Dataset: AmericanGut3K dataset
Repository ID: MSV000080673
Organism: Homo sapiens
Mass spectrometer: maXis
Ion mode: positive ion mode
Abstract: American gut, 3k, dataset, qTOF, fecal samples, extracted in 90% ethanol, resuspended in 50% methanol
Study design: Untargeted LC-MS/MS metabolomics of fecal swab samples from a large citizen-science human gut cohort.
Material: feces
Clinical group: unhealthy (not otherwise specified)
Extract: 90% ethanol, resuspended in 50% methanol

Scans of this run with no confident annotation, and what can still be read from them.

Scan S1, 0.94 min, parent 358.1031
358.1029 999 C17H16N3O6+ precursor
340.0929 600 C17H14N3O5+ loss of H2O
322.0819 492 C17H12N3O4+ loss of 2 H2O
341.0963 201
293.0525 190
305.0551 120 C17H9N2O4+ loss of 2 H2O + NH3
265.0587 119 C15H9N2O3+ loss of C2H7NO3
356.1960 99
249.0679 87
147.0736 76
311.0607 67
323.0682 64
196.0380 60
278.0959 46
Result: Ion formula probably C17H16N3O6+.

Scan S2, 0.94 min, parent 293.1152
293.1132 999 C14H17N2O5+ precursor
275.1033 616 C14H15N2O4+ loss of H2O
140.0695 237 C7H10NO2+
276.0858 200 C14H14NO5+ loss of NH3
228.0734 169 C9H12N2O5+•
257.0882 159
258.0753 107 C14H12NO4+ loss of H2O + NH3
200.0801 100
173.9853 88
261.1613 88
107.0533 78
117.0537 76 C5H9O3+
180.0676 73 C12H8N2+•
187.0682 71
Result: Ion formula probably C14H17N2O5+. A better scan would help confirm this.

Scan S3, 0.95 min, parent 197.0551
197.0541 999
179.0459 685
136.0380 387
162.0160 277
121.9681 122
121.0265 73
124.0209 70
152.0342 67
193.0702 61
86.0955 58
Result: Ion formula probably C8H9N2O4+. A better scan would help confirm this.

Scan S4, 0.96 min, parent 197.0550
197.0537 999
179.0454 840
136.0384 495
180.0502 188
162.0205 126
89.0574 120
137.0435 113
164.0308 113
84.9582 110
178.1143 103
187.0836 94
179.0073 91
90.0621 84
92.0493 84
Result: Tentative formulas, best first: C8H9N2O4+ 0.95. If right, neutral C8H8N2O4, [M+H]+. Under C8H9N2O4+: peaks explained: 179.0454 C8H7N2O3+, 136.0384 C7H6NO2+, 92.0493 C6H6N+.

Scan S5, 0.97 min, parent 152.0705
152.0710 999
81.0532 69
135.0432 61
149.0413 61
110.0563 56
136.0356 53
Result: Ion formula C8H10NO2+; adduct and structure open.

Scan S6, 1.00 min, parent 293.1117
293.1128 999 C14H17N2O5+ precursor
275.1014 700 C14H15N2O4+ loss of H2O
257.0924 142 C14H13N2O3+ loss of 2 H2O
201.1040 124
183.9962 86
143.1246 82
182.0462 73 C11H6N2O+•
233.0698 73
213.1102 69
240.9822 69
222.0218 65
200.0760 61
215.0706 61 C13H11O3+ loss of CH6N2O2
291.0887 61
Result: Ion C14H17N2O5+, likely [M+H]+ of C14H16N2O5; structure open. A better scan would help confirm this.

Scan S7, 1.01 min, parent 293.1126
293.1126 999 C14H17N2O5+ precursor
275.1007 565 C14H15N2O4+ loss of H2O
257.0923 185 C14H13N2O3+ loss of 2 H2O
276.1000 120
283.1027 94
231.0789 88
220.0610 80 C11H10NO4+ loss of C3H7NO
187.0859 77 C11H11N2O+
106.0207 73
274.0317 73
172.0374 69 C7H8O5+•
211.0855 61 C13H11N2O+ loss of CH6O4
146.0607 59 C9H8NO+
175.1240 59
Result: Ion formula probably C14H17N2O5+.

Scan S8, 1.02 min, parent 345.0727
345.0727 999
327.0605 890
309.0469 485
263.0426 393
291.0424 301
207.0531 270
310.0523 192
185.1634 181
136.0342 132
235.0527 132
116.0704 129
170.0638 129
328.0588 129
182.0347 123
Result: Ion formula C16H13N2O7+; adduct and structure open. A better scan would help confirm this.

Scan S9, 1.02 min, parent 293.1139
275.1017 999 C14H15N2O4+ loss of H2O
293.1120 968 C14H17N2O5+ precursor
229.1015 136
257.1010 131
276.1038 127
160.0981 103
273.1568 96
210.9816 93
274.0334 93
275.0330 81
158.0280 79
93.0673 76
259.2069 76
236.0797 69
Result: Ion C14H17N2O5+, likely [M+H]+ of C14H16N2O5; structure open. A better scan would help confirm this.

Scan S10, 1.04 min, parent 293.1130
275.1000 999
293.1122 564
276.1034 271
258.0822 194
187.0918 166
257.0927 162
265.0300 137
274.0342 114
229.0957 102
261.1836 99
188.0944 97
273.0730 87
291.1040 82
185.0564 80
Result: Ion C14H17N2O5+, likely [M+H]+ of C14H16N2O5; structure open.

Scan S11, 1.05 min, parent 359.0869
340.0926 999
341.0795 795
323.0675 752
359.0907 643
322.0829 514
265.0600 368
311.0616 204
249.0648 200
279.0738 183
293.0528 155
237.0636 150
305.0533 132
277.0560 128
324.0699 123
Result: Precursor loses 3 H2O to 305.0533.

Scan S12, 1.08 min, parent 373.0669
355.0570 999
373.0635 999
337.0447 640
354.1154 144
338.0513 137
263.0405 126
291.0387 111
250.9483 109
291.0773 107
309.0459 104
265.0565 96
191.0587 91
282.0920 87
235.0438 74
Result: Precursor loses H2O to 355.0570, 2 H2O to 337.0447. Tentative formulas, best first: C17H13N2O8+ 0.75. If right, neutral C17H12N2O8, [M+H]+. Under C17H13N2O8+: peaks explained: 355.0570 C17H11N2O7+, 337.0447 C17H9N2O6+.

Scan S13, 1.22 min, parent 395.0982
395.0987 999 C19H15N4O6+ precursor
377.0886 777 C19H13N4O5+ loss of H2O
359.0765 517 C19H11N4O4+ loss of 2 H2O
378.0912 209
360.0792 138
279.0300 101
303.0818 82
223.0561 66
315.0832 65
221.0721 65
251.0425 65
393.1274 58
280.0367 51
331.0833 43 C18H11N4O3+ loss of CH2O2 + H2O
Result: Ion formula probably C19H15N4O6+.

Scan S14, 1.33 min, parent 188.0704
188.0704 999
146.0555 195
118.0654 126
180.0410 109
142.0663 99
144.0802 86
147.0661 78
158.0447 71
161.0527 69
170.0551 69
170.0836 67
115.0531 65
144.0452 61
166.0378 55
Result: Ion formula C11H10NO2+; adduct and structure open.

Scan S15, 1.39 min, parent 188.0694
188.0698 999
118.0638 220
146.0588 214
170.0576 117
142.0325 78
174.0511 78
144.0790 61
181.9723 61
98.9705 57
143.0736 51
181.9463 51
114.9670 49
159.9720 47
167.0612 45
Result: Ion formula probably C11H10NO2+.

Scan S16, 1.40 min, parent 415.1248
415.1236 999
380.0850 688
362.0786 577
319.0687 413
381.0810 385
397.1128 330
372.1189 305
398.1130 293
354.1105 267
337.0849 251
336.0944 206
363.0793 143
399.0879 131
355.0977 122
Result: Precursor loses H2O to 397.1128, HNCO to 372.1189. Tentative formulas, best first: C19H19N4O7+ 0.23.

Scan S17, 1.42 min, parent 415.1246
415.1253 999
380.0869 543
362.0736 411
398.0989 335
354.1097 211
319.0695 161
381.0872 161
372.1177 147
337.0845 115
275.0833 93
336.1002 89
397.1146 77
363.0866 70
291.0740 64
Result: Precursor loses NH3 to 398.0989, H2O to 397.1146, H2O + NH3 to 380.0869, HNCO to 372.1177. Tentative formulas, best first: C21H24N2O3PS+ 0.25.

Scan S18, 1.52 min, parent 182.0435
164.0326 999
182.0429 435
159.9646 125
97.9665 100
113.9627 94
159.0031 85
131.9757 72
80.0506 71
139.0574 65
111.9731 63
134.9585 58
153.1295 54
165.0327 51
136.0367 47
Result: Ion formula probably C8H8NO4+. A better scan would help confirm this.

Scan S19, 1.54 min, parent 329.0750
293.0555 999 C16H9N2O4+ loss of 2 H2O
329.0780 721 C16H13N2O6+ precursor
311.0636 614 C16H11N2O5+ loss of H2O
249.0638 401 C15H9N2O2+ loss of CH4O4
265.0625 307
186.1201 246
312.0647 226
294.0666 133
285.0667 129
304.0042 129
156.0688 126 C10H8N2+•
153.0387 123
277.1004 123
327.1914 110
Result: Ion C16H13N2O6+, likely [M+H]+ of C16H12N2O6; structure open. A better scan would help confirm this.

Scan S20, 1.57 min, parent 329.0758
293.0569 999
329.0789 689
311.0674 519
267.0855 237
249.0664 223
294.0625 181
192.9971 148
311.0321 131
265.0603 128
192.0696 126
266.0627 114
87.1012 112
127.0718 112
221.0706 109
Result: Precursor loses CH2O2 + H2O to 265.0603. Tentative formulas, best first: C11H18N2NaO6S+ 0.08.

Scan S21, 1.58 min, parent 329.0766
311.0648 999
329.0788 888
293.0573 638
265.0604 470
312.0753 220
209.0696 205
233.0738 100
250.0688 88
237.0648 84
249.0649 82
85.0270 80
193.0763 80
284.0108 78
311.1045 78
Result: Precursor loses H2O to 311.0648, CH2O2 + H2O to 265.0604. Tentative formulas, best first: C11H18N2NaO6S+ 0.20.

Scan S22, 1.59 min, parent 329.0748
329.0771 999 C16H13N2O6+ precursor
311.0641 840 C16H11N2O5+ loss of H2O
293.0551 611 C16H9N2O4+ loss of 2 H2O
249.0667 179 C15H9N2O2+ loss of CH4O4
265.0610 138 C15H9N2O3+ loss of CH2O2 + H2O
196.0416 85
327.1288 85
192.0689 84 C13H8N2+•
312.0761 79
294.0569 76
209.0749 72
236.0446 67
203.0190 56
214.1170 52
Result: Ion C16H13N2O6+, likely [M+H]+ of C16H12N2O6; structure open. A better scan would help confirm this.

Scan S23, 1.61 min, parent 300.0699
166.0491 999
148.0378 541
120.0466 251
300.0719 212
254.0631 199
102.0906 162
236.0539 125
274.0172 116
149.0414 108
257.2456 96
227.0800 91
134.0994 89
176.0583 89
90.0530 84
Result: [M+H]+ of C12H13NO8; best candidate, uncertain: 2-(4,5-dimethoxy-2-nitrophenyl)butanedioic acid, COc1cc(C(CC(=O)O)C(=O)O)c([N+](=O)[O-])cc1OC.

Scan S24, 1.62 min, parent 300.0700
166.0488 999 C8H8NO3+
300.0710 431 C12H14NO8+ precursor
148.0383 402 C8H6NO2+
254.0667 175 C11H12NO6+ loss of CH2O2
282.0657 147
194.0160 120
167.0496 103
236.0491 98
213.1592 96
117.0179 88 C4H5O4+
165.8818 88
120.0409 83
274.0190 83
148.0117 79
Result: Ion formula probably C12H14NO8+.
Ranked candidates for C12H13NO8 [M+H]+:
- 2-(4,5-dimethoxy-2-nitrophenyl)butanedioic acid, COc1cc(C(CC(=O)O)C(=O)O)c([N+](=O)[O-])cc1OC, p=0.38
- other, p=0.62

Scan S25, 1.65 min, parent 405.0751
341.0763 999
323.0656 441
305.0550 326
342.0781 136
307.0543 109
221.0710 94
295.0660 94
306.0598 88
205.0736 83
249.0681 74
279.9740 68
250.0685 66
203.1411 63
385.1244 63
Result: Tentative formulas, best first: C18H17N2O7S+ 0.40.

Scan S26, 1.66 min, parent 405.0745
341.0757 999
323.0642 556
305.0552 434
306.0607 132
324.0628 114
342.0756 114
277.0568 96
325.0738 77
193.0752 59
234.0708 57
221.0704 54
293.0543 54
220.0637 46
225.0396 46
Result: Tentative formulas, best first: C18H17N2O7S+ 0.56. If right, neutral C18H16N2O7S, [M+H]+. Under C18H17N2O7S+: peaks explained: 341.0757 C17H13N2O6+, 323.0642 C17H11N2O5+, 305.0552 C17H9N2O4+, 293.0543 C16H9N2O4+, 225.0396 C10H9O6+, 221.0704 C14H9N2O+, 193.0752 C13H9N2+.

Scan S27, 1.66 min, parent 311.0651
293.0551 999 C16H9N2O4+ loss of H2O
311.0654 741 C16H11N2O5+ precursor
265.0661 346
249.0648 291 C15H9N2O2+ loss of CH2O3
192.0674 207 C13H8N2+•
196.0380 160
294.0547 111
209.0645 98
266.0628 95
284.0056 95
225.0365 90
237.0586 90
193.0746 88 C13H9N2+
194.0287 86
Result: Ion C16H11N2O5+, likely [M+H]+ of C16H10N2O5; structure open. A better scan would help confirm this.

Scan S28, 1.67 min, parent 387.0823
387.0816 999 C18H15N2O8+ precursor
369.0727 810 C18H13N2O7+ loss of H2O
351.0592 618 C18H11N2O6+ loss of 2 H2O
370.0802 289 C18H14N2O7+•
352.0731 192
263.0425 169 C12H9NO6+•
333.0561 162
207.0546 142 C13H7N2O+
291.0369 120 C13H9NO7+•
235.0503 92
265.0637 83
264.0508 66 C12H10NO6+
202.0796 65
279.0762 65 C16H11N2O3+
Result: Ion C18H15N2O8+, likely [M+H]+ of C18H14N2O8; structure open. A better scan would help confirm this.

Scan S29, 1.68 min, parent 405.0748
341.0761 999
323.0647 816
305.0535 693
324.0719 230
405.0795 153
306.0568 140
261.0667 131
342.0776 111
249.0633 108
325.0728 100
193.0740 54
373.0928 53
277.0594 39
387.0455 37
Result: Tentative formulas, best first: C18H17N2O7S+ 0.43.
